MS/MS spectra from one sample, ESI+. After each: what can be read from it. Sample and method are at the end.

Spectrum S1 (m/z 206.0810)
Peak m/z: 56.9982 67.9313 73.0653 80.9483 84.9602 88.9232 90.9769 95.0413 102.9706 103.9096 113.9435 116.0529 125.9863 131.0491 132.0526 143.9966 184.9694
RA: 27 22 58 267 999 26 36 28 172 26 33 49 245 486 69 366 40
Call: Ion formula C11H12NO3+; adduct and structure open. Much of the strong signal is not assigned to this ion. Elutes at 176 s.

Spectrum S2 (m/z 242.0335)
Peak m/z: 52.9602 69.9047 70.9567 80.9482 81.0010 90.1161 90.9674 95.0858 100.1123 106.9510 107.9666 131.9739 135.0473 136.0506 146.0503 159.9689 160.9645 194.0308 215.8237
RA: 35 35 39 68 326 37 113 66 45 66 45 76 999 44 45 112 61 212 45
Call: Tentatively methyl N-(4-methylsulfonylbutyl)carbamodithioate, CSC(=S)NCCCCS(C)(=O)=O (C7H15NO2S3, [M+H]+). Class: Sulfonyls. Elutes at 177 s.
Fragment ions: 81.0010 CH5O2S+; 90.9674 C2H3S2+; 95.0858 C7H11+; 100.1123 C6H14N+; 135.0473 C5H11O2S+; 194.0308 C6H12NO2S2+ (CH4S lost)
Candidates for C7H15NO2S3 [M+H]+, with the chance of each: 69% methyl N-(4-methylsulfonylbutyl)carbamodithioate, CSC(=S)NCCCCS(C)(=O)=O; 31% none of these

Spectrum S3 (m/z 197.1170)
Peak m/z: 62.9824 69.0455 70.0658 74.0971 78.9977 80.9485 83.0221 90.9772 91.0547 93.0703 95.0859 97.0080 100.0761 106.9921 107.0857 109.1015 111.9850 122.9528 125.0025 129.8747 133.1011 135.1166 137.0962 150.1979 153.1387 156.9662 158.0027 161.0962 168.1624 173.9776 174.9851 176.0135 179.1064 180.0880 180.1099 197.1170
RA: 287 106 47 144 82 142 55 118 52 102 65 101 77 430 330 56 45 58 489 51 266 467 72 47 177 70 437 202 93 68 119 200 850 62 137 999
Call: [M+H]+ of C11H16O3, probably Loliolide, CC1(C)CC(O)CC2(C)OC(=O)C=C12. Elutes at 169 s.

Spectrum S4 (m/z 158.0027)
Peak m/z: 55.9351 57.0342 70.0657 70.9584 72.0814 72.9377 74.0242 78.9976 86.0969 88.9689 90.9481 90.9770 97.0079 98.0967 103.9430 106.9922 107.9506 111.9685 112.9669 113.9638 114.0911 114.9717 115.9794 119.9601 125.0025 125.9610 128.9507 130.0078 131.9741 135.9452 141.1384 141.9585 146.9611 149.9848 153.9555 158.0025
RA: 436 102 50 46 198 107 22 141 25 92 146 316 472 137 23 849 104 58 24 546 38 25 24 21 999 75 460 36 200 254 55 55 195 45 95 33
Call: Unassigned. Elutes at 171 s.

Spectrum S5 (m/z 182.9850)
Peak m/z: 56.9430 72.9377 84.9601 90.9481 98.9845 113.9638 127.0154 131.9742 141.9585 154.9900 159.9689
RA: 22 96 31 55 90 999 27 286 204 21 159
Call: Likely inorganic or metal-containing ion. Elutes at 180 s.

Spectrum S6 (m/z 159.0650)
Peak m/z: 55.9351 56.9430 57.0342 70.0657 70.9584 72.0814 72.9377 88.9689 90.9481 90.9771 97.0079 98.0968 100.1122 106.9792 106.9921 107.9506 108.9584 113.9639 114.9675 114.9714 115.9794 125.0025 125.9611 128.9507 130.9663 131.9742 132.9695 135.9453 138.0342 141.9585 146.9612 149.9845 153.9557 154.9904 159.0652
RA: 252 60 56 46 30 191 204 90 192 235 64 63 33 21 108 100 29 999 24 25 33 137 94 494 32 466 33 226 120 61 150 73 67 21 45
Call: Best ion formula, uncertain: C7H11O4+. May be an in-source fragment. Much of the strong signal is not assigned to this ion. Elutes at 171 s.

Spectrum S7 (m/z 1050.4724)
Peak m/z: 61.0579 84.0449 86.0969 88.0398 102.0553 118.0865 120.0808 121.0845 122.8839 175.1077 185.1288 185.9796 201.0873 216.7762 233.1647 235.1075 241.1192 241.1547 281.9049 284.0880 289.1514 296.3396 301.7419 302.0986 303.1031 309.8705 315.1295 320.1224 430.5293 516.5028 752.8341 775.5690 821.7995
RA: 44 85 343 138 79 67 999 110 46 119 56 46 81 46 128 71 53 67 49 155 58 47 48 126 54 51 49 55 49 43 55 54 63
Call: Best ion formula, uncertain: C45H68N11O18+. Elutes at 172 s.
Fragment ions: 84.0449 C4H6NO+; 86.0969 C5H12N+; 88.0398 C3H6NO2+; 102.0553 C4H8NO2+; 118.0865 C5H12NO2+; 120.0808 C8H10N+; 175.1077 C7H15N2O3+; 185.1288 C9H17N2O2+; 201.0873 C8H13N2O4+; 233.1647 C14H21N2O+; 235.1075 C12H15N2O3+; 241.1547 C12H21N2O3+; 284.0880 C11H14N3O6+; 302.0986 C11H16N3O7+

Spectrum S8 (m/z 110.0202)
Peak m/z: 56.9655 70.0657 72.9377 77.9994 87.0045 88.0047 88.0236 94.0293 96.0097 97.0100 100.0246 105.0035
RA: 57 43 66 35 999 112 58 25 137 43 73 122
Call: Likely magnesium adduct ion: MgC2H4N3O+. Elutes at 165 s.

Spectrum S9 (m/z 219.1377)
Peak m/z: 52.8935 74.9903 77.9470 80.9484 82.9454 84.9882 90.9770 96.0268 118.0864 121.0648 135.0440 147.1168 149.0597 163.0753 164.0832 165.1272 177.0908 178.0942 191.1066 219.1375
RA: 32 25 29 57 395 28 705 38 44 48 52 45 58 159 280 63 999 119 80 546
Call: C14H19O2+; most likely C14H18O2 as [M+H]+. No structure assigned. Elutes at 177 s.
Fragment ions: 121.0648 C8H9O+ (C6H10O lost); 135.0440 C8H7O2+ (C6H12 lost); 147.1168 C11H15+ (C3H4O2 lost); 149.0597 C9H9O2+ (C5H10 lost); 163.0753 C10H11O2+ (C4H8 lost); 164.0832 C10H12O2+•; 165.1272 C11H17O+ (C3H2O lost); 177.0908 C11H13O2+ (C3H6 lost); 191.1066 C12H15O2+ (C2H4 lost); 219.1375 precursor
Candidates for C14H18O2 [M+H]+, with the chance of each: 37% 2,2,7,7-tetramethyl-3,6-dihydrofuro[3,2-g][1]benzofuran, CC1(C)Cc2ccc3c(c2O1)OC(C)(C)C3; 16% 2,2-dimethyl-7-(2-methylprop-2-enoxy)-3H-1-benzofuran, C=C(C)COc1cccc2c1OC(C)(C)C2; 6% 3,8-dimethyl-2,3,4,7,8,9-hexahydropyrano[2,3-g]chromene, CC1COc2cc3c(cc2C1)OCC(C)C3; 41% none of these

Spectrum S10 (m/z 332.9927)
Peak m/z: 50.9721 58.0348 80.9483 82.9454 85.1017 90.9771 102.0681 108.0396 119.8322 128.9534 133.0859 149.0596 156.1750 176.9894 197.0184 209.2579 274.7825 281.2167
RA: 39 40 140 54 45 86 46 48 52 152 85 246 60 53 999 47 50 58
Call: No annotation. Elutes at 168 s.

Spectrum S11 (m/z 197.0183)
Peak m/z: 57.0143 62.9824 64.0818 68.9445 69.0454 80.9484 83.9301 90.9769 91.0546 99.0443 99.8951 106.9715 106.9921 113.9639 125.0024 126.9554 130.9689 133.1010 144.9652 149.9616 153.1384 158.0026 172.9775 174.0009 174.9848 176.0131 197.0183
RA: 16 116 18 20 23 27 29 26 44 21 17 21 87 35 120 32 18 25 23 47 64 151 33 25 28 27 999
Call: No confident match or formula. Elutes at 167 s.

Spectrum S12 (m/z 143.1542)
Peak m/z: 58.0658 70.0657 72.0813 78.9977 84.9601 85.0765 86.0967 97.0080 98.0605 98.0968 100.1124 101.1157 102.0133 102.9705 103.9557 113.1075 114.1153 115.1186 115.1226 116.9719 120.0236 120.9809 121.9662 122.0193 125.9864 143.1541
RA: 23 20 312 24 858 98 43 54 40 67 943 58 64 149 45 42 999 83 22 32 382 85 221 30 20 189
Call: C8H19N2+; most likely C8H18N2 as [M+H]+. No structure assigned. Elutes at 177 s.
Fragment ions: 72.0813 C4H10N+ (C4H9N lost); 85.0765 C4H9N2+ (C4H10 lost); 86.0967 C5H12N+ (C3H7N lost); 98.0968 C6H12N+ (C2H7N lost); 100.1124 C6H14N+ (C2H5N lost); 113.1075 C6H13N2+ (C2H6 lost); 143.1541 precursor

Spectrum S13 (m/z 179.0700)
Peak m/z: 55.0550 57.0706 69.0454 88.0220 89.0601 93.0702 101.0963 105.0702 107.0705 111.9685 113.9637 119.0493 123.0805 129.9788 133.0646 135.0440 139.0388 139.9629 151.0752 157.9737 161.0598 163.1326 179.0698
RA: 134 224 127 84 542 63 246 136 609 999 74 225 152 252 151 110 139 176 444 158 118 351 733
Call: Best ion formula, uncertain: C10H11O3+. May be an in-source fragment. Elutes at 170 s.

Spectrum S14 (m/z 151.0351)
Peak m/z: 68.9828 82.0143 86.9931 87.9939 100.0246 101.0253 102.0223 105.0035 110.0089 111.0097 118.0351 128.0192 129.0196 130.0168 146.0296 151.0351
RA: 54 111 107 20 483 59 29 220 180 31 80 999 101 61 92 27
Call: Likely magnesium adduct ion: MgC5H7N2O2+. Elutes at 166 s.

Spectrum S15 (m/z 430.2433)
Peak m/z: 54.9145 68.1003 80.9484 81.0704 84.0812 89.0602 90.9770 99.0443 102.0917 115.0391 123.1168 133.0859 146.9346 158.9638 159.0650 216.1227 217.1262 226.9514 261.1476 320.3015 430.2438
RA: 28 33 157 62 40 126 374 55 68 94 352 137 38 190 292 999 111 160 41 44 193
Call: Tentatively COC(=O)CCC(=O)OCCN1C(C)(C)CC(OC(=O)CCC(=O)OC)CC1(C)C (C21H35NO8, [M+H]+). Elutes at 175 s.
Fragment ions: 81.0704 C6H9+; 84.0812 C5H10N+; 89.0602 C4H9O2+; 99.0443 C5H7O2+; 102.0917 C5H12NO+; 115.0391 C5H7O3+; 123.1168 C9H15+; 133.0859 C6H13O3+; 159.0650 C7H11O4+; 216.1227 C10H18NO4+; 430.2438 precursor
Candidates for C21H35NO8 [M+H]+, with the chance of each: 65% COC(=O)CCC(=O)OCCN1C(C)(C)CC(OC(=O)CCC(=O)OC)CC1(C)C; 35% none of these

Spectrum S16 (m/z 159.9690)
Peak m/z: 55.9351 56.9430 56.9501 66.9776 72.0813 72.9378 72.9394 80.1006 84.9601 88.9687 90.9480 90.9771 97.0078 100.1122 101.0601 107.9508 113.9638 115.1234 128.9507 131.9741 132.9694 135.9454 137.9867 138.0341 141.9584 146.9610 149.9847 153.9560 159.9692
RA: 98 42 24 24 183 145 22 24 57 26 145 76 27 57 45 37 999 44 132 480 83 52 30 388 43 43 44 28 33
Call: Likely inorganic or metal-containing ion. Elutes at 179 s.

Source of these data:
Species: Homo sapiens
Instrument: Q Exactive
Sample metadata: material: blood plasma
Study: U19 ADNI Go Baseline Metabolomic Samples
